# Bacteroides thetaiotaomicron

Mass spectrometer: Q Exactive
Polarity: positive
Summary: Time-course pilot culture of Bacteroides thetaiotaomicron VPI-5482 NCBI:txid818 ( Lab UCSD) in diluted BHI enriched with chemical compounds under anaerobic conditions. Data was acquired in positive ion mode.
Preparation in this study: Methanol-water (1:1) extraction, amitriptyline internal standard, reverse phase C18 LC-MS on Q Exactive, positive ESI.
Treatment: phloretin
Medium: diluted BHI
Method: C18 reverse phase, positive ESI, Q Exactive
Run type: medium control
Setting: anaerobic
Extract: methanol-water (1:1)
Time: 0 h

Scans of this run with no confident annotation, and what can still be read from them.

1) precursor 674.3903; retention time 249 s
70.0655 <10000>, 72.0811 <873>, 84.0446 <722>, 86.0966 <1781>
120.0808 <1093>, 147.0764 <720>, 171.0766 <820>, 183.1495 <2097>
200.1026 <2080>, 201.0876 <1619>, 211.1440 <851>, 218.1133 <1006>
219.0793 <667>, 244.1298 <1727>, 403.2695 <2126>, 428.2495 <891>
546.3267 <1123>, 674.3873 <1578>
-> Ion C33H52N7O8+, likely [M+H]+ of C33H51N7O8; structure open. A better scan would help confirm this. Estimated probability 0.83.
Peak assignments: 70.0655: C4H8N+ | 72.0811: C4H10N+ | 84.0446: C4H6NO+ | 86.0966: C5H12N+ | 120.0808: C8H10N+ | 147.0764: C5H11N2O3+ | 171.0766: C7H11N2O3+ | 183.1495: C10H19N2O+ | 200.1026: C8H14N3O3+ | 211.1440: C11H19N2O2+ | 218.1133: C8H16N3O4+ | 428.2495: C19H34N5O6+ | 674.3873: precursor

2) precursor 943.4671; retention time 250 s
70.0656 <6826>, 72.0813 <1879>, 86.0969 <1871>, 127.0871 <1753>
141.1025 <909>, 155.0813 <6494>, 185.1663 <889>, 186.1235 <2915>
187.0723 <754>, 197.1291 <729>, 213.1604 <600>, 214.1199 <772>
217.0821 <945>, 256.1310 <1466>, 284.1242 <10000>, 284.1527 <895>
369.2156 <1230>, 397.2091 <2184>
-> Small ions: 141.1025 C7H13N2O+, 127.0871 C6H11N2O+, 86.0969 C5H12N+, 72.0813 C4H10N+, 70.0656 C4H8N+.

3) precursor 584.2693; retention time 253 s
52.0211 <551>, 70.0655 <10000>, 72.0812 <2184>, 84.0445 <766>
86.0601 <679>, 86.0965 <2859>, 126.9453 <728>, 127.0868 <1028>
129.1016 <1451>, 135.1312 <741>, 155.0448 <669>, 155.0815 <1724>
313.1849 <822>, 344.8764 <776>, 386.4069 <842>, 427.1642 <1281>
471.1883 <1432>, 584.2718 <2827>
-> Small ions: 155.0815 C7H11N2O2+, 155.0448 C6H7N2O3+, 127.0868 C6H11N2O+, 86.0965 C5H12N+, 86.0601 C4H8NO+, 84.0445 C4H6NO+, 72.0812 C4H10N+, 70.0655 C4H8N+.

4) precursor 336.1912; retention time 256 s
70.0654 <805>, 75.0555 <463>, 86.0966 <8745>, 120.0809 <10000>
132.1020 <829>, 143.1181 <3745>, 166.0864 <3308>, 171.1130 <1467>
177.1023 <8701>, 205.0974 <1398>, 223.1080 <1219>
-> [M+H]+ of C17H25N3O4; a weak lead is Gly-Leu-Phe, CC(C)CC(NC(=O)CN)C(=O)NC(Cc1ccccc1)C(=O)O or something close to it. Estimated probability 0.52.
Possible structures for C17H25N3O4 [M+H]+ (probability): 29% Gly-Leu-Phe, CC(C)CC(NC(=O)CN)C(=O)NC(Cc1ccccc1)C(=O)O | 5% Gly-Phe-Leu, CC(C)CC(NC(=O)C(Cc1ccccc1)NC(=O)CN)C(=O)O | 5% Gly-Phe-Ile, CCC(C)C(NC(=O)C(Cc1ccccc1)NC(=O)CN)C(=O)O | 5% Gly-Ile-Phe, CCC(C)C(NC(=O)CN)C(=O)NC(Cc1ccccc1)C(=O)O | 56% none of these
Peak assignments: 70.0654: C4H8N+ | 75.0555: C2H7N2O+ | 86.0966: C5H12N+ | 120.0809: C8H10N+ | 132.1020: C6H14NO2+ | 143.1181: C7H15N2O+ | 166.0864: C9H12NO2+ | 171.1130: C8H15N2O2+ | 177.1023: C10H13N2O+ | 205.0974: C11H13N2O2+ | 223.1080: C11H15N2O3+

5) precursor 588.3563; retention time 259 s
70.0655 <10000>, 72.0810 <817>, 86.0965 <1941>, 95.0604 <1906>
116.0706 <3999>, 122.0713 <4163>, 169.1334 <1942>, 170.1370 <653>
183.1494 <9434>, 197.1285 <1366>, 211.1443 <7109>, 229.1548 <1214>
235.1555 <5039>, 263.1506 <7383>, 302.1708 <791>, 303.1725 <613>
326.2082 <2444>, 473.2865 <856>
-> Small ions: 122.0713 C6H8N3+, 116.0706 C5H10NO2+, 95.0604 C5H7N2+, 86.0965 C5H12N+, 72.0810 C4H10N+, 70.0655 C4H8N+.

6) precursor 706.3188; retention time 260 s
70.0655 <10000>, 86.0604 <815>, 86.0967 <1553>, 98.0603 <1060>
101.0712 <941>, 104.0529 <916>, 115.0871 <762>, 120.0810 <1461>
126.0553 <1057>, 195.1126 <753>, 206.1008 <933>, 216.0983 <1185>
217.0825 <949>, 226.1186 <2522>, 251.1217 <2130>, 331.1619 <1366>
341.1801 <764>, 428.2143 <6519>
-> Small ions: 126.0553 C6H8NO2+, 120.0810 C8H10N+, 115.0871 C5H11N2O+, 101.0712 C4H9N2O+, 98.0603 C5H8NO+, 86.0967 C5H12N+, 86.0604 C4H8NO+, 70.0655 C4H8N+.

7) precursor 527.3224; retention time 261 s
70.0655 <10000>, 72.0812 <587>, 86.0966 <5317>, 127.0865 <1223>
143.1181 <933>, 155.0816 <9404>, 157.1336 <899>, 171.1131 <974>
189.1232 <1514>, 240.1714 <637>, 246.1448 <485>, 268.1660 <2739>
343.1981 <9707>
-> Ion C24H43N6O7+, likely [M+H]+ of C24H42N6O7; structure open. Likely class: Polypeptides. Estimated probability 0.84.
Peak assignments: 70.0655: C4H8N+ | 72.0812: C4H10N+ | 86.0966: C5H12N+ | 127.0865: C6H11N2O+ | 143.1181: C7H15N2O+ | 155.0816: C7H11N2O2+ | 157.1336: C8H17N2O+ | 171.1131: C8H15N2O2+ | 189.1232: C8H17N2O3+ | 240.1714: C12H22N3O2+ | 246.1448: C10H20N3O4+ | 268.1660: C13H22N3O3+ | 343.1981: C15H27N4O5+

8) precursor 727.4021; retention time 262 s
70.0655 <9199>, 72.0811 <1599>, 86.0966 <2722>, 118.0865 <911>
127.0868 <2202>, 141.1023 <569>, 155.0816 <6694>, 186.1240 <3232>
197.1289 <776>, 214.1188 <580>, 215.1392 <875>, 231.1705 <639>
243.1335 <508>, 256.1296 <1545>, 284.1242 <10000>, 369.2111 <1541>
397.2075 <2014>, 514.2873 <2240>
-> Ion formula probably C32H55N8O11+. Estimated probability 0.64.
Peak assignments: 70.0655: C4H8N+ | 72.0811: C4H10N+ | 86.0966: C5H12N+ | 118.0865: C5H12NO2+ | 127.0868: C6H11N2O+ | 141.1023: C7H13N2O+ | 155.0816: C7H11N2O2+ | 186.1240: C8H16N3O2+ | 197.1289: C10H17N2O2+ | 214.1188: C9H16N3O3+ | 215.1392: C10H19N2O3+ | 231.1705: C11H23N2O3+ | 243.1335: C11H19N2O4+ | 284.1242: C12H18N3O5+ | 514.2873: C23H40N5O8+

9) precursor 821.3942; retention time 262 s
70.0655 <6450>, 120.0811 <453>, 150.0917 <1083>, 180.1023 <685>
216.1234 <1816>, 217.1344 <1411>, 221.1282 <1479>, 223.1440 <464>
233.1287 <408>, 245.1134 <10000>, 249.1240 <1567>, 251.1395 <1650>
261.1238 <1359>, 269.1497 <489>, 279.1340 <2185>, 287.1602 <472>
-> Ion formula probably C38H57N6O14+. Estimated probability 0.72.
Peak assignments: 70.0655: C4H8N+ | 120.0811: C8H10N+ | 150.0917: C9H12NO+ | 180.1023: C10H14NO2+ | 216.1234: C10H18NO4+ | 217.1344: C13H17N2O+ | 221.1282: C12H17N2O2+ | 223.1440: C12H19N2O2+ | 233.1287: C13H17N2O2+ | 245.1134: C10H17N2O5+ | 249.1240: C13H17N2O3+ | 251.1395: C13H19N2O3+ | 261.1238: C14H17N2O3+ | 269.1497: C13H21N2O4+ | 279.1340: C14H19N2O4+ | 287.1602: C13H23N2O5+

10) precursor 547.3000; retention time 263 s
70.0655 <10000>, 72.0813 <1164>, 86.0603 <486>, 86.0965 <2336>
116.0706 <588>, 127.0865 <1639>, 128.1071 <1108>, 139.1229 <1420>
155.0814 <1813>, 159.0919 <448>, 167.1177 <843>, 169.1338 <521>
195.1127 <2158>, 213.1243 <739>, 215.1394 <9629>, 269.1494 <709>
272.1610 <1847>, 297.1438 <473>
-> Small ions: 169.1338 C9H17N2O+, 139.1229 C8H15N2+, 128.1071 C7H14NO+, 116.0706 C5H10NO2+, 86.0965 C5H12N+, 72.0813 C4H10N+, 70.0655 C4H8N+. Tentative formulas, best first: C27H44N2NaO8+ 0.18.

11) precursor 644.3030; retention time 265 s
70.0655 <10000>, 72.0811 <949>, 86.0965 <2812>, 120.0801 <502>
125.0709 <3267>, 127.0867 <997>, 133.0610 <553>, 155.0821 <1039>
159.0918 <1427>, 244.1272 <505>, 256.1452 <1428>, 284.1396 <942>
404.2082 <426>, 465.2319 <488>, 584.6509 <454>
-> Ion C30H42N7O9+, likely [M+H]+ of C30H41N7O9; structure open. Estimated probability 0.88.
Possible structures for C30H41N7O9 [M+H]+ (probability): 19% CC(C)C(NC(=O)C(CCC(N)=O)NC(=O)C(CC(=O)O)NC(=O)C(Cc1c[nH]c2ccccc12)NC(=O)C1CCCN1)C(=O)O (in silico) | 81% none of these
Peak assignments: 70.0655: C4H8N+ | 72.0811: C4H10N+ | 86.0965: C5H12N+ | 120.0801: C8H10N+ | 125.0709: C6H9N2O+ | 127.0867: C6H11N2O+ | 133.0610: C4H9N2O3+ | 155.0821: C7H11N2O2+ | 159.0918: C10H11N2+ | 256.1452: C15H18N3O+ | 284.1396: C16H18N3O2+ | 465.2319: C17H33N6O9+

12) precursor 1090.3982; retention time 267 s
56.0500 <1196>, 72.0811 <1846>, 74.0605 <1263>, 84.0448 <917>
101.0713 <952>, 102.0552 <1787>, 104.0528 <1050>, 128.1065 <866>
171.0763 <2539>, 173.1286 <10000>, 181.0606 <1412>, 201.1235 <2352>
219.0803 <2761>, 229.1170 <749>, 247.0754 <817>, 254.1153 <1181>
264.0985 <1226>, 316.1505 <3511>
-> Small ions: 173.1286 C8H17N2O2+, 171.0763 C7H11N2O3+, 102.0552 C4H8NO2+, 101.0713 C4H9N2O+, 84.0448 C4H6NO+, 74.0605 C3H8NO+, 72.0811 C4H10N+, 56.0500 C3H6N+.

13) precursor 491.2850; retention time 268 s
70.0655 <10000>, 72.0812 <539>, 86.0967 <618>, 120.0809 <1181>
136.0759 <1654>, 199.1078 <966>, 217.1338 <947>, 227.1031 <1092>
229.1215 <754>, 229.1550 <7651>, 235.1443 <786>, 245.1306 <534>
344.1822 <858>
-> Ion C25H39N4O6+, likely [M+H]+ of C25H38N4O6; structure open. Estimated probability 0.89.
Possible structures for C25H38N4O6 [M+H]+ (probability): 18% tyrosyl-l-valyl-l-prolyl-l-leucine, CC(C)CC(NC(=O)C1CCCN1C(=O)C(NC(=O)C(N)Cc1ccc(O)cc1)C(C)C)C(=O)O | 3% CCC(C)C(NC(=O)C1CCCN1C(=O)C(NC(=O)C(N)Cc1ccc(O)cc1)C(C)C)C(=O)O (in silico) | 79% none of these
Peak assignments: 70.0655: C4H8N+ | 72.0812: C4H10N+ | 86.0967: C5H12N+ | 120.0809: C8H10N+ | 136.0759: C8H10NO+ | 199.1078: C9H15N2O3+ | 217.1338: C13H17N2O+ | 227.1031: C10H15N2O4+ | 229.1550: C11H21N2O3+ | 235.1443: C13H19N2O2+ | 344.1822: C15H26N3O6+

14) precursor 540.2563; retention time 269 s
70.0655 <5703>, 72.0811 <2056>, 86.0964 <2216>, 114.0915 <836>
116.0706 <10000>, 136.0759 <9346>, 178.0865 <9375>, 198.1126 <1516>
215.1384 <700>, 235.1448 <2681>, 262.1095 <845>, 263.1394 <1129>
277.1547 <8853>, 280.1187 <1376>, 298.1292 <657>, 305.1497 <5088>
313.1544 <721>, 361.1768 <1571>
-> Ion C25H38N3O10+, likely [M+H]+ of C25H37N3O10; structure open. Estimated probability 0.71.
Peak assignments: 70.0655: C4H8N+ | 72.0811: C4H10N+ | 86.0964: C5H12N+ | 114.0915: C6H12NO+ | 116.0706: C5H10NO2+ | 136.0759: C8H10NO+ | 178.0865: C10H12NO2+ | 198.1126: C10H16NO3+ | 215.1384: C10H19N2O3+ | 235.1448: C13H19N2O2+ | 263.1394: C14H19N2O3+ | 277.1547: C15H21N2O3+ | 280.1187: C14H18NO5+ | 298.1292: C14H20NO6+ | 305.1497: C16H21N2O4+ | 313.1544: C18H21N2O3+ | 361.1768: C19H25N2O5+

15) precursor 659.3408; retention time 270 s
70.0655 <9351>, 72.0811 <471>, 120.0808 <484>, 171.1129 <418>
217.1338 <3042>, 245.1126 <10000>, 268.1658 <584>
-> Likely CC(NC(=O)C(N)C(C)C)C(=O)N1CCCC1C(=O)NC(Cc1ccccc1)C(=O)N1CCCC1C(=O)NC(CCC(=O)O)C(=O)O or a close isomer (C32H46N6O9, [M+H]+). Likely class: Carboxylic acids and derivatives. Estimated probability 0.74.
Possible structures for C32H46N6O9 [M+H]+ (probability): 74% CC(NC(=O)C(N)C(C)C)C(=O)N1CCCC1C(=O)NC(Cc1ccccc1)C(=O)N1CCCC1C(=O)NC(CCC(=O)O)C(=O)O | 26% none of these
Peak assignments: 70.0655: C4H8N+ | 72.0811: C4H10N+ | 120.0808: C8H10N+ | 171.1129: C8H15N2O2+ | 217.1338: C13H17N2O+ | 245.1126: C10H17N2O5+ | 268.1658: C13H22N3O3+

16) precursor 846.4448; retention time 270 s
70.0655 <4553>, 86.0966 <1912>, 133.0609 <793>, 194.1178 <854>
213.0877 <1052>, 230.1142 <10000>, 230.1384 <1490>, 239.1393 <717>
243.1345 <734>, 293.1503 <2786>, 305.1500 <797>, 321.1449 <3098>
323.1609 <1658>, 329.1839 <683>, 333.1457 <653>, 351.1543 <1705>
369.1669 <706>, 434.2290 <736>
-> Small ions: 86.0966 C5H12N+, 70.0655 C4H8N+.

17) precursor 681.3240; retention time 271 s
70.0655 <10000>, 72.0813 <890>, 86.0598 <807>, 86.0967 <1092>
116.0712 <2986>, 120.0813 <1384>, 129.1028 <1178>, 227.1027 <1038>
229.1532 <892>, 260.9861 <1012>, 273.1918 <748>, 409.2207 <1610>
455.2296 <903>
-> [M+Na]+ of C32H46N6O9; a weak lead is CC(NC(=O)C(N)C(C)C)C(=O)N1CCCC1C(=O)NC(Cc1ccccc1)C(=O)N1CCCC1C(=O)NC(CCC(=O)O)C(=O)O or something close to it. Likely class: Carboxylic acids and derivatives. Another ion of the same compound would help confirm this. Estimated probability 0.69.
Peak assignments: 70.0655: C4H8N+ | 72.0813: C4H10N+ | 86.0598: C4H8NO+ | 86.0967: C5H12N+ | 116.0712: C5H10NO2+ | 120.0813: C8H10N+ | 129.1028: C6H13N2O+ | 229.1532: C9H22N2NaO3+ | 273.1918: C12H25N4O3+

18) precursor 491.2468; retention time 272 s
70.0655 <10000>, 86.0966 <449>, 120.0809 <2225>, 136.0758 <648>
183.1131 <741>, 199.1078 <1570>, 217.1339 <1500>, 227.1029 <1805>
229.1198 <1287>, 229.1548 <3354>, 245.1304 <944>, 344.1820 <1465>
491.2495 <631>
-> Small ions: 136.0758 C8H10NO+, 120.0809 C8H10N+, 70.0655 C4H8N+.

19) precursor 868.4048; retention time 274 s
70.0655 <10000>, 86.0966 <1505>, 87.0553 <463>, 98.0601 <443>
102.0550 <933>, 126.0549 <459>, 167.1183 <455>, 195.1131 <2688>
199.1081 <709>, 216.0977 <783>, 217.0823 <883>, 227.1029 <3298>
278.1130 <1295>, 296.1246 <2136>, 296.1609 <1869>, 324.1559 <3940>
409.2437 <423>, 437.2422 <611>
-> Ion C37H58N9O15+, likely [M+H]+ of C37H57N9O15; structure open. Likely class: Polypeptides. Estimated probability 0.87.
Peak assignments: 70.0655: C4H8N+ | 86.0966: C5H12N+ | 87.0553: C3H7N2O+ | 98.0601: C5H8NO+ | 102.0550: C4H8NO2+ | 126.0549: C6H8NO2+ | 167.1183: C9H15N2O+ | 195.1131: C10H15N2O2+ | 199.1081: C9H15N2O3+ | 216.0977: C8H14N3O4+ | 217.0823: C8H13N2O5+ | 227.1029: C10H15N2O4+ | 278.1130: C13H16N3O4+

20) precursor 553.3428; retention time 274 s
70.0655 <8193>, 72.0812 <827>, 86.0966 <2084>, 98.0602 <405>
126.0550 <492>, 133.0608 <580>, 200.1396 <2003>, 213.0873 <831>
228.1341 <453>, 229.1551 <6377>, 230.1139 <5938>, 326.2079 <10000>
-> Small ions: 86.0966 C5H12N+, 72.0812 C4H10N+, 70.0655 C4H8N+. Tentative formulas, best first: C28H49N4O5S+ 0.17.

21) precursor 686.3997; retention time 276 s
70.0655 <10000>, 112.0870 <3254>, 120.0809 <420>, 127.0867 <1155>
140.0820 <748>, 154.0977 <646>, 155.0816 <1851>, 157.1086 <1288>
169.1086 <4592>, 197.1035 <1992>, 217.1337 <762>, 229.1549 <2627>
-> [M+H]+ of C33H51N9O7; a weak lead is CCC(C)C(NC(=O)C1CCCN1C(=O)C(Cc1ccccc1)NC(=O)C1CCCN1C(=O)CNC(=O)C(N)CCCNC(=N)N)C(=O)O or something close to it. Estimated probability 0.60.
Possible structures for C33H51N9O7 [M+H]+ (probability): 60% CCC(C)C(NC(=O)C1CCCN1C(=O)C(Cc1ccccc1)NC(=O)C1CCCN1C(=O)CNC(=O)C(N)CCCNC(=N)N)C(=O)O | 40% none of these
Peak assignments: 70.0655: C4H8N+ | 112.0870: C5H10N3+ | 120.0809: C8H10N+ | 127.0867: C6H11N2O+ | 140.0820: C6H10N3O+ | 154.0977: C7H12N3O+ | 155.0816: C7H11N2O2+ | 157.1086: C6H13N4O+ | 169.1086: C7H13N4O+ | 197.1035: C8H13N4O2+ | 217.1337: C13H17N2O+ | 229.1549: C11H21N2O3+

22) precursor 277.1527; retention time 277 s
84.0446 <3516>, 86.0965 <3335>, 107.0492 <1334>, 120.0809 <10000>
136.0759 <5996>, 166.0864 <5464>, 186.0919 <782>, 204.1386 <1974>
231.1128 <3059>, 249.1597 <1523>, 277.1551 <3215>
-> Ion C15H21N2O3+, likely [M+H]+ of C15H20N2O3; structure open. Estimated probability 0.77.
Peak assignments: 84.0446: C4H6NO+ | 86.0965: C5H12N+ | 107.0492: C7H7O+ | 120.0809: C8H10N+ | 136.0759: C8H10NO+ | 166.0864: C9H12NO2+ | 186.0919: C12H12NO+ | 204.1386: C13H18NO+ | 231.1128: C13H15N2O2+ | 249.1597: C14H21N2O2+ | 277.1551: precursor

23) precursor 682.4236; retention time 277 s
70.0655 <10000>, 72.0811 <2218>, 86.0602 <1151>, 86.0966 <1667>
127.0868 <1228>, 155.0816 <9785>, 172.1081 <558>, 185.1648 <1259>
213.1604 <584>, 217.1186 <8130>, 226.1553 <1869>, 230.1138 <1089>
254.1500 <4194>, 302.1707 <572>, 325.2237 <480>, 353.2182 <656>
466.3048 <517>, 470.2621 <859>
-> Small ions: 172.1081 C7H14N3O2+, 155.0816 C7H11N2O2+, 127.0868 C6H11N2O+, 86.0966 C5H12N+, 86.0602 C4H8NO+, 72.0811 C4H10N+, 70.0655 C4H8N+.

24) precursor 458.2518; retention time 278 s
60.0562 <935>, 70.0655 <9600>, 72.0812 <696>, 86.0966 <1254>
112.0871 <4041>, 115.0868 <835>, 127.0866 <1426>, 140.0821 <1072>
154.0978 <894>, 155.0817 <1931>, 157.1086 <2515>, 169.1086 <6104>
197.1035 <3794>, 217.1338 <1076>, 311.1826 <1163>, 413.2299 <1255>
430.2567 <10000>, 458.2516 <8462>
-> Ion formula probably C22H32N7O4+. Likely class: Carboxylic acids and derivatives. Estimated probability 0.80.
Possible structures for C22H31N7O4 [M+H]+ (probability): 8% N=C(N)NCCCC1NC(=O)CNC(=O)C2CCCN2C(=O)C(Cc2ccccc2)NC1=O (in silico) | 4% N=C(N)NCCCC1NC(=O)C(Cc2ccccc2)NC(=O)C2CCCN2C(=O)CNC1=O (in silico) | 88% none of these
Peak assignments: 70.0655: C4H8N+ | 72.0812: C4H10N+ | 86.0966: C5H12N+ | 112.0871: C5H10N3+ | 115.0868: C5H11N2O+ | 127.0866: C6H11N2O+ | 140.0821: C6H10N3O+ | 154.0978: C7H12N3O+ | 155.0817: C7H11N2O2+ | 157.1086: C6H13N4O+ | 169.1086: C7H13N4O+ | 197.1035: C8H13N4O2+ | 217.1338: C13H17N2O+ | 311.1826: C13H23N6O3+ | 413.2299: C21H29N6O3+ | 430.2567: C21H32N7O3+ | 458.2516: precursor

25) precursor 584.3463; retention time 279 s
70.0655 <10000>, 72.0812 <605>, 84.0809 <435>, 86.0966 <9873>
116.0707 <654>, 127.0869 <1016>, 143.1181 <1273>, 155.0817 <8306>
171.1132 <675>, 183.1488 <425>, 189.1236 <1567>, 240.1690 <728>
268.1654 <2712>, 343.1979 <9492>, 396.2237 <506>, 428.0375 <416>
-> Small ions: 171.1132 C8H15N2O2+, 155.0817 C7H11N2O2+, 143.1181 C7H15N2O+, 127.0869 C6H11N2O+, 116.0707 C5H10NO2+, 86.0966 C5H12N+, 72.0812 C4H10N+, 70.0655 C4H8N+.
